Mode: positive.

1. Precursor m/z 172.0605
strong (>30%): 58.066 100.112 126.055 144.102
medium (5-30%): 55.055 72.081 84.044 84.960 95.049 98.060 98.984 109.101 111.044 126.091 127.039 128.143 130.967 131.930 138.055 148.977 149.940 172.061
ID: Best ion formula, uncertain: C7H10NO4+. Elutes at 0.9 min.
Peak assignments: 172.061: precursor; 127.039: C6H7O3+ loss of CH3NO; 126.055: C6H8NO2+ loss of CH2O2; 111.044: C6H7O2+ loss of CH3NO2; 98.060: C5H8NO+ loss of C2H2O3; 95.049: C6H7O+ loss of CH3NO3; 84.044: C4H6NO+ loss of C3H4O3; 72.081: C4H10N+ loss of C3O4; 58.066: C3H8N+ loss of C4H2O4; 55.055: C4H7+ loss of C3H3NO4

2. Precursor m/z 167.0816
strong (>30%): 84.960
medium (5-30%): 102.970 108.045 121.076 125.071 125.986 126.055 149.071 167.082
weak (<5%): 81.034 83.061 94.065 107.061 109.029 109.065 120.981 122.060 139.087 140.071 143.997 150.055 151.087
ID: Ion C8H11N2O2+, likely [M+H]+ of C8H10N2O2; structure open. Much of the strong signal is not assigned to this ion. Elutes at 0.9 min.

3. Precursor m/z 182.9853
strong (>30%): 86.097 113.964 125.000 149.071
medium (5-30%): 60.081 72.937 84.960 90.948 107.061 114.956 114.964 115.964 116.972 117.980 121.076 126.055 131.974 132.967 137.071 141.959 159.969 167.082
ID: Likely iron adduct ion: FeC5H7N2O2+. Elutes at 1.0 min.

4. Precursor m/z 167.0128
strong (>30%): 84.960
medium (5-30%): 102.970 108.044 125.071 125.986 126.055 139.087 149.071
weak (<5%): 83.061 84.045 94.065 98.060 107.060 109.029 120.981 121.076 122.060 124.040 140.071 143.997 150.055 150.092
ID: Likely calcium adduct ion: CaC5H7N2O2+. Elutes at 1.0 min.

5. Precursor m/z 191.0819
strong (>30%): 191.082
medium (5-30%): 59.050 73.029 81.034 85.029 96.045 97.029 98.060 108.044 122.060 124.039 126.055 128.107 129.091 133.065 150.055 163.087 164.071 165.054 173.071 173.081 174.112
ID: Best ion formula, uncertain: C10H11N2O2+. Elutes at 1.0 min.
Peak assignments: 191.082: precursor; 173.071: C10H9N2O+ loss of H2O; 164.071: C9H10NO2+ loss of HCN; 163.087: C9H11N2O+ loss of CO; 150.055: C8H8NO2+ loss of C2H3N; 133.065: C9H9O+ loss of CH2N2O; 126.055: C6H8NO2+ loss of C4H3N; 124.039: C6H6NO2+ loss of C4H5N; 122.060: C7H8NO+ loss of C3H3NO; 108.044: C6H6NO+ loss of C4H5NO; 98.060: C5H8NO+ loss of C5H3NO; 97.029: C5H5O2+ loss of C5H6N2; 96.045: C5H6NO+ loss of C5H5NO; 85.029: C4H5O2+ loss of C6H6N2; 81.034: C5H5O+ loss of C5H6N2O; 73.029: C3H5O2+ loss of C7H6N2; 59.050: C3H7O+ loss of C7H4N2O

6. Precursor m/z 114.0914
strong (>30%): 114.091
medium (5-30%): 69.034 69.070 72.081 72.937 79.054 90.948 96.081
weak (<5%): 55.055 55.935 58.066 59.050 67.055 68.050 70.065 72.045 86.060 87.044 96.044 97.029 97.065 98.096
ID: Ion C6H12NO+, likely [M+H]+ of C6H11NO; structure open. Elutes at 1.0 min.
Chance of each structure for C6H11NO [M+H]+: Caprolactam, OC1=NCCCCC1: 13%; 3-iminohexan-2-one, CCCC(=N)C(C)=O: 5%; not listed: 82%
Peak assignments: 114.091: precursor; 97.065: C6H9O+ loss of NH3; 96.081: C6H10N+ loss of H2O; 86.060: C4H8NO+ loss of C2H4; 79.054: C6H7+ loss of H2O + NH3; 72.081: C4H10N+ loss of C2H2O; 72.045: C3H6NO+ loss of C3H6; 70.065: C4H8N+ loss of C2H4O; 69.070: C5H9+ loss of CH3NO; 69.034: C4H5O+ loss of C2H7N; 68.050: C4H6N+ loss of C2H6O; 67.055: C5H7+ loss of CH5NO; 59.050: C3H7O+ loss of C3H5N; 58.066: C3H8N+ loss of C3H4O; 55.055: C4H7+ loss of C2H5NO

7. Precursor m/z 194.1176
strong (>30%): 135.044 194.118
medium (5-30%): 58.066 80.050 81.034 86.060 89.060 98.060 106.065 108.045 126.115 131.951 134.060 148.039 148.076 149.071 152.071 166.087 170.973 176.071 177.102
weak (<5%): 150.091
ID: Ion C11H16NO2+, likely [M+H]+ of C11H15NO2; structure open. Elutes at 1.1 min.
Peak assignments: 194.118: precursor; 166.087: C9H12NO2+ loss of C2H4; 152.071: C8H10NO2+ loss of C3H6; 150.091: C9H12NO+ loss of C2H4O; 148.076: C9H10NO+ loss of C2H6O; 135.044: C8H7O2+ loss of C3H9N; 134.060: C8H8NO+ loss of C3H8O; 108.045: C6H6NO+ loss of C5H10O; 106.065: C7H8N+ loss of C4H8O2; 98.060: C5H8NO+ loss of C6H8O; 86.060: C4H8NO+ loss of C7H8O; 81.034: C5H5O+ loss of C6H11NO; 80.050: C5H6N+ loss of C6H10O2; 58.066: C3H8N+ loss of C8H8O2

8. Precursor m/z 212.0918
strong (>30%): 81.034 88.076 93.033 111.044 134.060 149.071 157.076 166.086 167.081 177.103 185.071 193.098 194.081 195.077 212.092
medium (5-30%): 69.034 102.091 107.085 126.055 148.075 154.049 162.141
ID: Mass differences fit H2O to 194.081, CH2O2 to 166.086, CH2O2 + H2O to 148.075. Low-mass fragments fit 167.081 C8H11N2O2+, 166.086 C9H12NO2+, 157.076 C10H9N2+, 148.075 C9H10NO+, 126.055 C6H8NO2+, 111.044 C6H7O2+, 107.085 C8H11+, 102.091 C5H12NO+, 93.033 C6H5O+, 88.076 C4H10NO+, 81.034 C5H5O+, 69.034 C4H5O+. No formula scored well. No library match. Elutes at 1.1 min.

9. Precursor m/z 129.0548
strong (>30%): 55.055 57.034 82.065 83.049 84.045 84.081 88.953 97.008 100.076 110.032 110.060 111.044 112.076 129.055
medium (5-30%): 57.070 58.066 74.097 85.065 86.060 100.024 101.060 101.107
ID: Mass differences fit H2O to 111.044, CO to 101.060, CH2O2 to 83.049, C2H2O3 to 55.055. Low-mass fragments fit 111.044 C6H7O2+, 101.060 C5H9O2+, 85.065 C5H9O+, 84.045 C4H6NO+, 83.049 C5H7O+, 57.070 C4H9+. Possible markers: 84.045 (glutamate or glutamine fragment). No formula scored well. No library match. Elutes at 1.2 min.

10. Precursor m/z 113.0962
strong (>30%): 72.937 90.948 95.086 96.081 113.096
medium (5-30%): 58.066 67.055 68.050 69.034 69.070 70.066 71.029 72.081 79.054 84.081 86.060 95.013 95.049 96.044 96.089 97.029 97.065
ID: Mass differences fit H2O to 95.086, C2H6O to 67.055. Low-mass fragments fit 97.065 C6H9O+, 95.086 C7H11+, 84.081 C5H10N+, 72.081 C4H10N+, 70.066 C4H8N+, 69.070 C5H9+, 69.034 C4H5O+, 68.050 C4H6N+, 67.055 C5H7+, 58.066 C3H8N+. No formula scored well. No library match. Elutes at 1.2 min.

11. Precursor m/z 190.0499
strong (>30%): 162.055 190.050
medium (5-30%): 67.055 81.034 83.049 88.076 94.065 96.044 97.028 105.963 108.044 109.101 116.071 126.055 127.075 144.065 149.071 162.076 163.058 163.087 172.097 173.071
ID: Ion C10H8NO3+, likely [M+H]+ of C10H7NO3; structure open. Elutes at 1.2 min.
Chance of each structure for C10H7NO3 [M+H]+: Kynurenic acid, O=C(O)c1cc(=O)c2ccccc2[nH]1: 35%; not listed: 65%
Peak assignments: 190.050: precursor; 162.055: C9H8NO2+ loss of CO; 108.044: C6H6NO+ loss of C4H2O2; 97.028: C5H5O2+ loss of C5H3NO; 81.034: C5H5O+ loss of C5H3NO2

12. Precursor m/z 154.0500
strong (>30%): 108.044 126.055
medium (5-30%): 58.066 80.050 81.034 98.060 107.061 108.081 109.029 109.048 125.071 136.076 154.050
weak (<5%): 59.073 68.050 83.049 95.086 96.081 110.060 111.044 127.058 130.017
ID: Ion C7H8NO3+, likely [M+H]+ of C7H7NO3; structure open. Elutes at 1.2 min.
Peak assignments: 154.050: precursor; 126.055: C6H8NO2+ loss of CO; 110.060: C6H8NO+ loss of CO2; 109.029: C6H5O2+ loss of CH3NO; 108.044: C6H6NO+ loss of CH2O2; 98.060: C5H8NO+ loss of C2O2; 81.034: C5H5O+ loss of C2H3NO2; 80.050: C5H6N+ loss of C2H2O3

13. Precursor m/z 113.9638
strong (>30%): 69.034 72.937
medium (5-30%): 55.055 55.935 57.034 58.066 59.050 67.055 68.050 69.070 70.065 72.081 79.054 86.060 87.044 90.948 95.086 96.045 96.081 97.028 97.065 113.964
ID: Likely iron adduct ion: FeC2H4NO+. A better scan would help confirm this. Elutes at 1.2 min.

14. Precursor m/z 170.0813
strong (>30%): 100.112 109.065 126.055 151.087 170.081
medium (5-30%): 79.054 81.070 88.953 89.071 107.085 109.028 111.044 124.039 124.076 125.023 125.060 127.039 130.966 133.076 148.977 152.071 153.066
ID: Best ion formula, uncertain: C8H12NO3+. Elutes at 1.3 min.
Peak assignments: 170.081: precursor; 152.071: C8H10NO2+ loss of H2O; 127.039: C6H7O3+ loss of C2H5N; 126.055: C6H8NO2+ loss of C2H4O; 125.060: C7H9O2+ loss of CH3NO; 125.023: C6H5O3+ loss of C2H7N; 124.076: C7H10NO+ loss of CH2O2; 124.039: C6H6NO2+ loss of C2H6O; 111.044: C6H7O2+ loss of C2H5NO; 109.065: C7H9O+ loss of CH3NO2; 109.028: C6H5O2+ loss of C2H7NO; 81.070: C6H9+ loss of C2H3NO3; 79.054: C6H7+ loss of C2H5NO3

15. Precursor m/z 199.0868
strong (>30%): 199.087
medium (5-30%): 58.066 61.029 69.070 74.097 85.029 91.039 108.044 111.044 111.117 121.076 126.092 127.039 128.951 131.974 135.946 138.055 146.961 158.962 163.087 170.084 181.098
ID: Low-mass fragments fit 121.076 C7H9N2+, 111.117 C8H15+, 69.070 C5H9+, 61.029 C2H5O2+, 58.066 C3H8N+. No formula scored well. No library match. Elutes at 1.3 min.

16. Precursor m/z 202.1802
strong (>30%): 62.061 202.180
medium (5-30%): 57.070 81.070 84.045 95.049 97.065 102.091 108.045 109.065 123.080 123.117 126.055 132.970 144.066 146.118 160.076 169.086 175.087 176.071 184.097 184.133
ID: Ion C11H24NO2+, likely [M+H]+ of C11H23NO2; structure open. Elutes at 1.3 min.
Chance of each structure for C11H23NO2 [M+H]+: 4-Hydroxy-1-(2-hydroxyethyl)-2,2,6,6-tetramethylpiperidine, CC1(C)CC(O)CC(C)(C)N1CCO: 21%; N-(2-hydroxyethyl)nonanamide, CCCCCCCCC(=O)NCCO: 7%; not listed: 72%
Peak assignments: 202.180: precursor; 146.118: C7H16NO2+ loss of C4H8; 123.117: C9H15+ loss of C2H9NO2; 109.065: C7H9O+ loss of C4H15NO; 102.091: C5H12NO+ loss of C6H12O; 97.065: C6H9O+ loss of C5H15NO; 95.049: C6H7O+ loss of C5H17NO; 84.045: C4H6NO+ loss of C7H18O; 81.070: C6H9+ loss of C5H15NO2; 62.061: C2H8NO+ loss of C9H16O; 57.070: C4H9+ loss of C7H15NO2

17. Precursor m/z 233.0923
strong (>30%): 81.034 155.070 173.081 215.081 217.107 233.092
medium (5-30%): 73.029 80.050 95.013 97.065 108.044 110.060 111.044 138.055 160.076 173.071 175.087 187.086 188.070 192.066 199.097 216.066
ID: Composition C12H13N2O3+; not identified further. Elutes at 1.4 min.
Peak assignments: 233.092: precursor; 216.066: C12H10NO3+ loss of NH3; 215.081: C12H11N2O2+ loss of H2O; 192.066: C10H10NO3+ loss of C2H3N; 188.070: C11H10NO2+ loss of CH3NO; 187.086: C11H11N2O+ loss of CH2O2; 173.071: C10H9N2O+ loss of C2H4O2; 160.076: C10H10NO+ loss of C2H3NO2; 155.070: C8H11O3+ loss of C4H2N2; 138.055: C7H8NO2+ loss of C5H5NO; 111.044: C6H7O2+ loss of C6H6N2O; 110.060: C6H8NO+ loss of C6H5NO2; 108.044: C6H6NO+ loss of C6H7NO2; 97.065: C6H9O+ loss of C6H4N2O2; 95.013: C5H3O2+ loss of C7H10N2O; 81.034: C5H5O+ loss of C7H8N2O2; 80.050: C5H6N+ loss of C7H7NO3; 73.029: C3H5O2+ loss of C9H8N2O

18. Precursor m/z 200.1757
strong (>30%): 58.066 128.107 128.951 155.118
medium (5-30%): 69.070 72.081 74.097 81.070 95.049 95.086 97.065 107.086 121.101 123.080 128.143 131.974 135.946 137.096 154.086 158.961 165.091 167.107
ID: Best ion formula, uncertain: C10H22N3O+. Elutes at 1.4 min.
Peak assignments: 155.118: C8H15N2O+ loss of C2H7N; 128.143: C8H18N+ loss of C2H4N2O; 128.107: C7H14NO+ loss of C3H8N2; 121.101: C9H13+ loss of CH9N3O; 107.086: C8H11+ loss of C2H11N3O; 97.065: C6H9O+ loss of C4H13N3; 95.086: C7H11+ loss of C3H11N3O; 95.049: C6H7O+ loss of C4H15N3; 81.070: C6H9+ loss of C4H13N3O; 74.097: C4H12N+ loss of C6H10N2O; 72.081: C4H10N+ loss of C6H12N2O; 69.070: C5H9+ loss of C5H13N3O; 58.066: C3H8N+ loss of C7H14N2O

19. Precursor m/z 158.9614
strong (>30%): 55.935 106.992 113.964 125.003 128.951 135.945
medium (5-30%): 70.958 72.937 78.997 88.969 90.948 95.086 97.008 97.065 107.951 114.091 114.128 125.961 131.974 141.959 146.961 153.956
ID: Reads as inorganic or metal-containing ion. Elutes at 1.4 min.

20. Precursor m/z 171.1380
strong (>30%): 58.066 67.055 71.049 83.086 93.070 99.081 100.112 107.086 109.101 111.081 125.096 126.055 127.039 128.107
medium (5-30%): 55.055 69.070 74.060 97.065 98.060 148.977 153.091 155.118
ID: Ion C10H19O2+, likely [M+H]+ of C10H18O2; structure open. Elutes at 1.4 min.
Peak assignments: 125.096: C8H13O+ loss of C2H6O; 111.081: C7H11O+ loss of C3H8O; 109.101: C8H13+ loss of C2H6O2; 107.086: C8H11+ loss of C2H8O2; 99.081: C6H11O+ loss of C4H8O; 97.065: C6H9O+ loss of C4H10O; 93.070: C7H9+ loss of C3H10O2; 83.086: C6H11+ loss of C4H8O2; 71.049: C4H7O+ loss of C6H12O; 69.070: C5H9+ loss of C5H10O2; 67.055: C5H7+ loss of C5H12O2; 55.055: C4H7+ loss of C6H12O2

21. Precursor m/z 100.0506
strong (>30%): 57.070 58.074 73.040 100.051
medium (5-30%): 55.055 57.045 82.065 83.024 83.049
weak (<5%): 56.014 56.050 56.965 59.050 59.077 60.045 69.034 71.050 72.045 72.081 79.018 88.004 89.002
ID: Ion C3H6N3O+, likely [M+H]+ of C3H5N3O; structure open. Much of the strong signal is not assigned to this ion. Elutes at 1.4 min.

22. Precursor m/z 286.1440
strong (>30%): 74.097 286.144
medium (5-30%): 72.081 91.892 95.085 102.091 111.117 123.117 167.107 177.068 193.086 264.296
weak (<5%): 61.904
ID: Ion C17H20NO3+, likely [M+H]+ of C17H19NO3; structure open. Elutes at 1.4 min.
Chance of each structure for C17H19NO3 [M+H]+: CN(C)CCOc1ccc(C(=O)c2ccccc2)c(O)c1: 11%; not listed: 89%
Peak assignments: 286.144: precursor; 193.086: C11H13O3+ loss of C6H7N; 167.107: C10H15O2+ loss of C7H5NO; 123.117: C9H15+ loss of C8H5NO3; 111.117: C8H15+ loss of C9H5NO3; 102.091: C5H12NO+ loss of C12H8O2; 95.085: C7H11+ loss of C10H9NO3; 74.097: C4H12N+; 72.081: C4H10N+

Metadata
Organism or sample type: Homo sapiens
MS platform: Q Exactive
Material: human milk
Repository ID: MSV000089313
